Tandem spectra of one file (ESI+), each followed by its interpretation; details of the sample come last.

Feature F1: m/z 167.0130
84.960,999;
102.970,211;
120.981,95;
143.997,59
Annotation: Reads as inorganic or metal-containing ion. Eluted at 8.8 min.

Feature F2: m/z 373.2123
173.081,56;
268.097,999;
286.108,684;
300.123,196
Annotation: Ion formula probably C21H29N2O4+. Another ion of the same compound would help confirm this. Some main peaks are unassigned, so the spectrum may be mixed. Eluted at 8.9 min.

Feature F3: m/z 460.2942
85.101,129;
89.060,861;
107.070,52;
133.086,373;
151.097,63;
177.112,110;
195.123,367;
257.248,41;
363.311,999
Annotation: Likely CCCCCCCCCCCCOCCOCCOCCOCCOS(=O)(=O)O or a close isomer (C20H42O8S, [M+NH4]+). Likely class: Organic sulfuric acids and derivatives. Eluted at 9.1 min.
Structure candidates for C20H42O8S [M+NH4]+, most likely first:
  CCCCCCCCCCCCOCCOCCOCCOCCOS(=O)(=O)O (0.75)
  other (0.25)
Assigned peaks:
  85.101 = C6H13+
  89.060 = C4H9O2+
  107.070 = C4H11O3+
  133.086 = C6H13O3+
  151.097 = C6H15O4+
  177.112 = C8H17O4+
  195.123 = C8H19O5+
  257.248 = C16H33O2+
  363.311 = C20H43O5+

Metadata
Instrument: Q Exactive
Preparation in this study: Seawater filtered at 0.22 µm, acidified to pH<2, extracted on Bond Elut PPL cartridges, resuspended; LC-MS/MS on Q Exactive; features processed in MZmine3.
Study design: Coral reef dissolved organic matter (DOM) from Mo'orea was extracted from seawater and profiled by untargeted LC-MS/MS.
Run type: pooled QC
Method: Q Exactive LC-MS/MS, PPL extract
Study: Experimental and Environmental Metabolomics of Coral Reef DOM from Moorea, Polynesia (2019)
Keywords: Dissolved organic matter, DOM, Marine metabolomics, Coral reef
